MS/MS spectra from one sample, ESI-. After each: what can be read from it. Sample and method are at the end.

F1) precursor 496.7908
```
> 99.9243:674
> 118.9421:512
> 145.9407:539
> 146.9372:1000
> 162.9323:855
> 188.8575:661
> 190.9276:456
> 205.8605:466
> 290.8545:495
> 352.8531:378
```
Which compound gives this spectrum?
Reads as inorganic or metal-containing ion. Estimated probability 0.65. Eluted at 43.5 min. Energy setting: 30.

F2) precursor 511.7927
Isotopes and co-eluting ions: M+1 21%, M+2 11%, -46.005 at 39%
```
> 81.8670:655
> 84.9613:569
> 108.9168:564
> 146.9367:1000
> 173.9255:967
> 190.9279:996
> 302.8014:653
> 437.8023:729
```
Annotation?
Reads as inorganic or metal-containing ion. Estimated probability 0.65. Eluted at 49.5 min. Energy setting: 30.

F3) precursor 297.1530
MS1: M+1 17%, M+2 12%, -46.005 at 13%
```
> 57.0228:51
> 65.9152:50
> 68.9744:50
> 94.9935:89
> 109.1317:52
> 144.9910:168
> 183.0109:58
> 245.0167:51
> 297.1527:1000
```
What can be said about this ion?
Composition C16H25O3S-; not identified further. A better scan would help confirm this. Eluted at 47.6 min. Energy setting: 30.

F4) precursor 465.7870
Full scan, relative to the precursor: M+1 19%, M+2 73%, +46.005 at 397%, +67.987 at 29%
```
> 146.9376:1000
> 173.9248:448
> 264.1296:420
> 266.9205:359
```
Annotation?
Reads as inorganic or metal-containing ion. Estimated probability 0.65. Eluted at 45.1 min. Energy setting: 30.

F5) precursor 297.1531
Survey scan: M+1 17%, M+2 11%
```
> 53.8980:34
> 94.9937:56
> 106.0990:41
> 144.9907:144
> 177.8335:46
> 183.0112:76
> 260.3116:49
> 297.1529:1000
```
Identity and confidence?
Ion C16H25O3S-, likely [M-H]- of C16H26O3S; structure open. Eluted at 49.6 min. Energy setting: 30.

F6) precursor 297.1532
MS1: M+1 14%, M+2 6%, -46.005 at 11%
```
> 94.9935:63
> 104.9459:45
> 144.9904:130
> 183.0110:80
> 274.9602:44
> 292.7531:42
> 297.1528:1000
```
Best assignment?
Composition C16H25O3S-; not identified further. Eluted at 49.0 min. Energy setting: 30.

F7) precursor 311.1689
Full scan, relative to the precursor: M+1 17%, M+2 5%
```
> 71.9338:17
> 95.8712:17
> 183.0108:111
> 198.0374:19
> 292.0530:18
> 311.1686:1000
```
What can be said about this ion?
Tentative composition C17H27O3S-. Eluted at 49.7 min. Energy setting: 30.

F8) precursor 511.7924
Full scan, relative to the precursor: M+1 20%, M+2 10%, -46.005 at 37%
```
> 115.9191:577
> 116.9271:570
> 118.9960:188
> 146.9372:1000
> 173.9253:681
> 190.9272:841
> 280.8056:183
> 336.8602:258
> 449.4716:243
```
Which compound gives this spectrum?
Reads as inorganic or metal-containing ion. Estimated probability 0.80. Eluted at 50.5 min. Energy setting: 30.

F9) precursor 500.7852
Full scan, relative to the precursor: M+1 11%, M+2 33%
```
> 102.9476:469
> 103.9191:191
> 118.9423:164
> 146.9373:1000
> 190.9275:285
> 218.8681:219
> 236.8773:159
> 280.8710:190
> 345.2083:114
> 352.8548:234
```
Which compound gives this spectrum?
Reads as inorganic or metal-containing ion. Estimated probability 0.80. Eluted at 49.7 min. Energy setting: 30.

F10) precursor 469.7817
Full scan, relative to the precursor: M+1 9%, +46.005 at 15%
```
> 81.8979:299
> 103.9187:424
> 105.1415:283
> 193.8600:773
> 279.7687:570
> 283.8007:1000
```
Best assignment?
Reads as inorganic or metal-containing ion. Estimated probability 0.80. Eluted at 47.5 min. Energy setting: 30.

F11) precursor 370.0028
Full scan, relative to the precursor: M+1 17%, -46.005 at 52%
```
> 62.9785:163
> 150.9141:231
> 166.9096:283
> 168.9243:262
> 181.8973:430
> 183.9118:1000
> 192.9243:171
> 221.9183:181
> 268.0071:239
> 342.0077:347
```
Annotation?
Reads as inorganic or metal-containing ion. Estimated probability 0.80. Eluted at 46.8 min. Energy setting: 30.

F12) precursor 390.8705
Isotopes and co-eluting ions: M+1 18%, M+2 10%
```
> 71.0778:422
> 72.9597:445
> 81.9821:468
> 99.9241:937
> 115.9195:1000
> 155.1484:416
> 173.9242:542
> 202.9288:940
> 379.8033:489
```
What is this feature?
Reads as inorganic or metal-containing ion. Estimated probability 0.65. Eluted at 44.2 min. Energy setting: 30.

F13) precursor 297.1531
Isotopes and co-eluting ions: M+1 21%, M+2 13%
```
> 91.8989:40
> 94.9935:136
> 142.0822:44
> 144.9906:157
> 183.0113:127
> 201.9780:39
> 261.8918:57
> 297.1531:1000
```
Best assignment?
Tentative composition C16H25O3S-. Eluted at 50.5 min. Energy setting: 30.

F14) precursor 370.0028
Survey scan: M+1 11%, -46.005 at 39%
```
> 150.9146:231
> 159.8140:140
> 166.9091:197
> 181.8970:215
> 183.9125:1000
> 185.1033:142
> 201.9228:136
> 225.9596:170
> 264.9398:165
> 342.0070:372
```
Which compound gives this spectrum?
Reads as inorganic or metal-containing ion. Estimated probability 0.80. Eluted at 47.4 min. Energy setting: 30.

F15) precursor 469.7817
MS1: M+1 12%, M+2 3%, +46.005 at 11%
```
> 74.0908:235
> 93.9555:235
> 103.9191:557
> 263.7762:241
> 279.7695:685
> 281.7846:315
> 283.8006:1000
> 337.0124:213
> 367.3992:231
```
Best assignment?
Reads as inorganic or metal-containing ion. Estimated probability 0.80. Eluted at 44.1 min. Energy setting: 30.

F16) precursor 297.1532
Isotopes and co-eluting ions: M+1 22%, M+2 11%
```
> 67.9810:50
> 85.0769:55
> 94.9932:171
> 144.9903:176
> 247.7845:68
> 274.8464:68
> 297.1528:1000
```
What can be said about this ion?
Composition C16H25O3S-; not identified further. A better scan would help confirm this. Eluted at 44.3 min. Energy setting: 30.

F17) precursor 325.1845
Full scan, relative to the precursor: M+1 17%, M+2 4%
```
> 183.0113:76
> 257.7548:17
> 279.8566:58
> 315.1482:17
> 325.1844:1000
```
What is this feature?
Tentative composition C18H29O3S-. Eluted at 46.7 min. Energy setting: 30.

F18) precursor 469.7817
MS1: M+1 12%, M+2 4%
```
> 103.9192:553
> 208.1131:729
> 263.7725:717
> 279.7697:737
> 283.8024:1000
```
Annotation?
Reads as inorganic or metal-containing ion. Estimated probability 0.65. Eluted at 48.9 min. Energy setting: 30.

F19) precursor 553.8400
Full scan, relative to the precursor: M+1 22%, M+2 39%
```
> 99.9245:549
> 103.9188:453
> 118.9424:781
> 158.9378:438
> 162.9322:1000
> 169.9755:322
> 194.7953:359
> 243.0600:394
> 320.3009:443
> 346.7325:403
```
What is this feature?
Reads as inorganic or metal-containing ion. Estimated probability 0.65. Eluted at 45.3 min. Energy setting: 30.

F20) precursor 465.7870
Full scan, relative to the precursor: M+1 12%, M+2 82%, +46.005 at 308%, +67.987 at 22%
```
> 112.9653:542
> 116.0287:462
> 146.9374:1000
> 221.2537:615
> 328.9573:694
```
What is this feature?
Reads as inorganic or metal-containing ion. Estimated probability 0.65. Eluted at 44.7 min. Energy setting: 30.

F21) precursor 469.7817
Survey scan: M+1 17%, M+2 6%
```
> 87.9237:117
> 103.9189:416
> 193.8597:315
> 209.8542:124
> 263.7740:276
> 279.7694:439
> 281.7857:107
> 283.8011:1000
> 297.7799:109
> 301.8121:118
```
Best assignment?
Reads as inorganic or metal-containing ion. Estimated probability 0.80. Eluted at 46.5 min. Energy setting: 30.

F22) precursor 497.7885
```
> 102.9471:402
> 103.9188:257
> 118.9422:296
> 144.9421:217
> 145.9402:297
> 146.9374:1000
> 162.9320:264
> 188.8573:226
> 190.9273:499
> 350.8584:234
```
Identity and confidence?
Reads as inorganic or metal-containing ion. Estimated probability 0.80. Eluted at 45.1 min. Energy setting: 30.

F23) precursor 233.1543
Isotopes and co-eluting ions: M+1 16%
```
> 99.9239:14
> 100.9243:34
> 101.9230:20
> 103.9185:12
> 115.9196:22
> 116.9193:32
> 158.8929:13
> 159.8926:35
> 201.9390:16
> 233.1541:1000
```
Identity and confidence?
Reads as inorganic or metal-containing ion. Estimated probability 0.80. Eluted at 49.7 min. Energy setting: 30.

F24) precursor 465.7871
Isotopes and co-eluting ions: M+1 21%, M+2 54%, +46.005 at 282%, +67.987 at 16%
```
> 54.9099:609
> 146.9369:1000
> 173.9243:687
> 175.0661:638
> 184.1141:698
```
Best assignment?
Reads as inorganic or metal-containing ion. Estimated probability 0.65. Eluted at 44.2 min. Energy setting: 30.

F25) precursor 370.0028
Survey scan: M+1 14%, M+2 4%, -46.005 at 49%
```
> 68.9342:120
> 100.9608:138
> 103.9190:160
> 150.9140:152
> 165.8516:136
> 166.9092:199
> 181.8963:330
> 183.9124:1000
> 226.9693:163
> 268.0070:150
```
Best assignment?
Reads as inorganic or metal-containing ion. Estimated probability 0.80. Eluted at 48.2 min. Energy setting: 30.

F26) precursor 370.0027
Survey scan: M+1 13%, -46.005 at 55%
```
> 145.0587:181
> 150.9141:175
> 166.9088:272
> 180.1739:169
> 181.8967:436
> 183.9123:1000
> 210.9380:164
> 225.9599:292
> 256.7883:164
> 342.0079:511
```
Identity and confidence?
Reads as inorganic or metal-containing ion. Estimated probability 0.80. Eluted at 46.2 min. Energy setting: 30.

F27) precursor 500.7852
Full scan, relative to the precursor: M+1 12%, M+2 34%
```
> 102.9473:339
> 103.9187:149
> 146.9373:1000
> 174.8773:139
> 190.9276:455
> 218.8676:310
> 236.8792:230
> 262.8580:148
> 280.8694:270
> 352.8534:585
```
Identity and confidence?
Reads as inorganic or metal-containing ion. Estimated probability 0.80. Eluted at 44.1 min. Energy setting: 30.

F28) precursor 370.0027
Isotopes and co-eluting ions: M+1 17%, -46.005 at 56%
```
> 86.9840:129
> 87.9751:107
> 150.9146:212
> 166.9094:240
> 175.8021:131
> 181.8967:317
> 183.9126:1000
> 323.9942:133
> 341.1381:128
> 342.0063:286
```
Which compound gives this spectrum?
Reads as inorganic or metal-containing ion. Estimated probability 0.80. Eluted at 44.5 min. Energy setting: 30.

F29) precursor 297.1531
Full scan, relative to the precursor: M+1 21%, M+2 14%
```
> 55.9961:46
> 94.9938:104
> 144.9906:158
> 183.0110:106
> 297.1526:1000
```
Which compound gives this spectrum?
Ion C16H25O3S-, likely [M-H]- of C16H26O3S; structure open. Eluted at 48.1 min. Energy setting: 30.

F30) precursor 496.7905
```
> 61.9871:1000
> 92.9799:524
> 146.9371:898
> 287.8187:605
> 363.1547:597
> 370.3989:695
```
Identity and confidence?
Reads as inorganic or metal-containing ion. Estimated probability 0.65. Eluted at 45.0 min. Energy setting: 30.

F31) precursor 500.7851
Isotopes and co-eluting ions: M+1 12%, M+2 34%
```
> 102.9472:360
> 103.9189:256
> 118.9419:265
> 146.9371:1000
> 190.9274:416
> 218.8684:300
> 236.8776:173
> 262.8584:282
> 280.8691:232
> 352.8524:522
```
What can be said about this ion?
Reads as inorganic or metal-containing ion. Estimated probability 0.80. Eluted at 50.5 min. Energy setting: 30.

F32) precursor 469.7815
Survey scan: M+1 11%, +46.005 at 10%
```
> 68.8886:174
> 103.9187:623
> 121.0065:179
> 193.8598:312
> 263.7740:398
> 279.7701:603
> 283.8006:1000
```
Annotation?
Reads as inorganic or metal-containing ion. Estimated probability 0.80. Eluted at 45.0 min. Energy setting: 30.

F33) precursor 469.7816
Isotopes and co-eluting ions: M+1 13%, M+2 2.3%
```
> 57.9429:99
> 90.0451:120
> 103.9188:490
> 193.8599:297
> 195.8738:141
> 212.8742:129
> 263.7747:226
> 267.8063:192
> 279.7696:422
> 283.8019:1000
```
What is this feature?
Reads as inorganic or metal-containing ion. Estimated probability 0.80. Eluted at 45.3 min. Energy setting: 30.

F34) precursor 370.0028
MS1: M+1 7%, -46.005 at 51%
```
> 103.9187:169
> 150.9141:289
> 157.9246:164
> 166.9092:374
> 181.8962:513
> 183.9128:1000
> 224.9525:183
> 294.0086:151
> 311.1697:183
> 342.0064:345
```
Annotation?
Reads as inorganic or metal-containing ion. Estimated probability 0.80. Eluted at 49.0 min. Energy setting: 30.

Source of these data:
Source given for the study: Reticulitermes speratus
Acquired on: Q Exactive
This injection: tissue: Queen food; organism: Reticulitermes speratus; isolate: QF_MT552
